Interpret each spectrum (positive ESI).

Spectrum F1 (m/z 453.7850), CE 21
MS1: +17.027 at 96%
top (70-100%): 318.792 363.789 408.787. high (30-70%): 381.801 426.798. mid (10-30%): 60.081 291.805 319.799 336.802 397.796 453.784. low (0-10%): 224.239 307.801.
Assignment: Likely inorganic or metal-containing ion. (p = 0.80). Retention time: 21.0 min.

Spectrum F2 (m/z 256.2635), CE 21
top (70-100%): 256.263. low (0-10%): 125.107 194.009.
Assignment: The ion is C16H34NO+. May be an in-source fragment. The spectrum may be mixed. Retention time: 21.0 min.

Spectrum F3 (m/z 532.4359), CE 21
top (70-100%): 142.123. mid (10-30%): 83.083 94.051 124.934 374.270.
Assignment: Ion formula probably C33H58NO4+. The spectrum may be mixed. Retention time: 21.1 min.

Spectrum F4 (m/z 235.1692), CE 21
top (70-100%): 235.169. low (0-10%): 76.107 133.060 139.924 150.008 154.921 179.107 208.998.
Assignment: C15H23O2+; most likely C15H22O2 as [M+H]+. No structure assigned. Retention time: 21.1 min.

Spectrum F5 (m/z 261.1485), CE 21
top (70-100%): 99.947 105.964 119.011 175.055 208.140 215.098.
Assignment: Ion formula probably C16H21O3+. This scan alone may not settle the call. Retention time: 21.1 min.

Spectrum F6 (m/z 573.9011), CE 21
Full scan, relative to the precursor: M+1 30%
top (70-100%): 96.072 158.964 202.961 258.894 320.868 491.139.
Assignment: Likely inorganic or metal-containing ion. (p = 0.65). Retention time: 21.1 min.

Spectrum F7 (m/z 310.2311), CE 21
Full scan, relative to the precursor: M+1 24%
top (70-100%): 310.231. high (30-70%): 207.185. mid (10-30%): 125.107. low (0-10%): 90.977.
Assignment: Ion formula probably C17H32N3S+. (p = 0.56). Retention time: 21.1 min.
Assigned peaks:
310.231 C17H32N3S+ (precursor)
207.185 C13H23N2+ (C4H9NS lost)
125.107 C7H13N2+ (C10H19NS lost)
Possible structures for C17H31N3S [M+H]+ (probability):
N,N'-dicyclohexylthiomorpholine-4-carboximidamide, C1CCC(N=C(NC2CCCCC2)N2CCSCC2)CC1 0.46
not listed 0.54

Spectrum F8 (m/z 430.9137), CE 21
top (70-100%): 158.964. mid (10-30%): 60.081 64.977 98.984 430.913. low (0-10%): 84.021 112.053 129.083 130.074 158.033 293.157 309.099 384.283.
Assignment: Likely inorganic or metal-containing ion. (p = 0.80) The spectrum may be mixed. Retention time: 21.1 min.

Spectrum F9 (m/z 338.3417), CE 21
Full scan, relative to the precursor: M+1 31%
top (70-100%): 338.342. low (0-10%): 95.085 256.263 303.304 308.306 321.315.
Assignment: C22H44NO+; most likely C22H43NO as [M+H]+. No structure assigned. (p = 0.89). Retention time: 21.1 min.
Assigned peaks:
338.342 C22H44NO+ (precursor)
321.315 C22H41O+ (NH3 lost)
303.304 C22H39+ (H2O + NH3 lost)
256.263 C16H34NO+ (C6H10 lost)
95.085 C7H11+

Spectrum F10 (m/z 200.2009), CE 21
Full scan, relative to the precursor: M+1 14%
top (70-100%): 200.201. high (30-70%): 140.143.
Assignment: C12H26NO+; most likely C12H25NO as [M+H]+. No structure assigned. (p = 0.76). Retention time: 21.1 min.
Assigned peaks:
200.201 C12H26NO+ (precursor)
140.143 C9H18N+ (C3H8O lost)

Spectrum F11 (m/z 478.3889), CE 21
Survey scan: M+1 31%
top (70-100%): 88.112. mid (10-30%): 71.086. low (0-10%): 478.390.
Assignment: Ion formula probably C29H52NO4+. (p = 0.86). Retention time: 21.1 min.
Assigned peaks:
478.390 C29H52NO4+ (precursor)
88.112 C5H14N+
71.086 C5H11+

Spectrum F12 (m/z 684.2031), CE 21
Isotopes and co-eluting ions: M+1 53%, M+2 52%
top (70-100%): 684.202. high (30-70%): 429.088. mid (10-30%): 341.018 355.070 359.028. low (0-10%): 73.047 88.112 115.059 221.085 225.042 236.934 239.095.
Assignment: Likely siloxane background ion. (p = 0.95). Retention time: 21.1 min.

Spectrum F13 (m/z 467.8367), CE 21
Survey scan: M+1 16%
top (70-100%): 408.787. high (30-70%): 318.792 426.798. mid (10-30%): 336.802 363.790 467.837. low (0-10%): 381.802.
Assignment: Likely inorganic or metal-containing ion. (p = 0.80). Retention time: 21.1 min.

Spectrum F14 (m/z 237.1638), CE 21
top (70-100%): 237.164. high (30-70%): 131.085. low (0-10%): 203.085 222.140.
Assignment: Ion formula probably C18H21+. (p = 0.78). Retention time: 21.1 min.
Assigned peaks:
237.164 C18H21+ (precursor)
131.085 C10H11+ (C8H10 lost)

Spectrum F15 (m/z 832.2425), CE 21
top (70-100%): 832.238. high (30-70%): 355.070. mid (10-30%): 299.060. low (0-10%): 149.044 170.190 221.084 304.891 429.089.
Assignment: Likely siloxane background ion. (p = 0.95). Retention time: 21.1 min.

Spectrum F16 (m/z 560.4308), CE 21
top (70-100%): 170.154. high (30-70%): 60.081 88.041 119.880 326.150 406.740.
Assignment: Ion formula probably C34H58NO5+. Some main peaks are unassigned, so the spectrum may be mixed. Retention time: 21.1 min.

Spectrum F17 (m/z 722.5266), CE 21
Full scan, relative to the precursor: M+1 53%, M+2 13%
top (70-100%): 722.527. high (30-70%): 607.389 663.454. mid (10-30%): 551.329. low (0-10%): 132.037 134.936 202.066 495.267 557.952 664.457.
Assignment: Precursor loses C3H9N to 663.454. Ranked ion formulas (unconfirmed): C45H73NO4P+ (score 0.24, explains 76%). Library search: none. Retention time: 21.1 min.

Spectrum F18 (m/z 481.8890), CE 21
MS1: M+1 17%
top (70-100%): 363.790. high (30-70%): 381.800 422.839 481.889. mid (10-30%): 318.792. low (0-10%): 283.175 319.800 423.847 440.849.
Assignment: Likely inorganic or metal-containing ion. (p = 0.80). Retention time: 21.1 min.

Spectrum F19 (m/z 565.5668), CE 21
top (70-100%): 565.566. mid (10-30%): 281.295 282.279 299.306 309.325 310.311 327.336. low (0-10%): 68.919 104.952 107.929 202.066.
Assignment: Likely N-[2-(hexadecanoylamino)ethyl]octadecanamide, CCCCCCCCCCCCCCCCCC(=O)NCCNC(=O)CCCCCCCCCCCCCCC or a close isomer (C36H72N2O2, [M+H]+). (p = 0.72). Retention time: 21.1 min.
Assigned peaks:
565.566 C36H73N2O2+ (precursor)
327.336 C20H43N2O+
310.311 C20H40NO+
309.325 C20H41N2+
299.306 C18H39N2O+
282.279 C18H36NO+
281.295 C18H37N2+
Possible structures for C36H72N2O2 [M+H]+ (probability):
N-[2-(hexadecanoylamino)ethyl]octadecanamide, CCCCCCCCCCCCCCCCCC(=O)NCCNC(=O)CCCCCCCCCCCCCCC 0.72
not listed 0.28

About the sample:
Organism: Homo sapiens; human cytomegalovirus
Instrument: Thermo Orbitrap Exploris 240
This injection: time: 72 hours post infection; strain: primary human foreskin fibroblasts (HFF); method: positive mode, reversed phase C18; treatment: HCMV infection with vehicle (water); material: cultured primary fibroblast cells; chromatography: Reversed phase; Phenomenex Kinetex C18 (100 x 2.1mm,2.6um)
Title: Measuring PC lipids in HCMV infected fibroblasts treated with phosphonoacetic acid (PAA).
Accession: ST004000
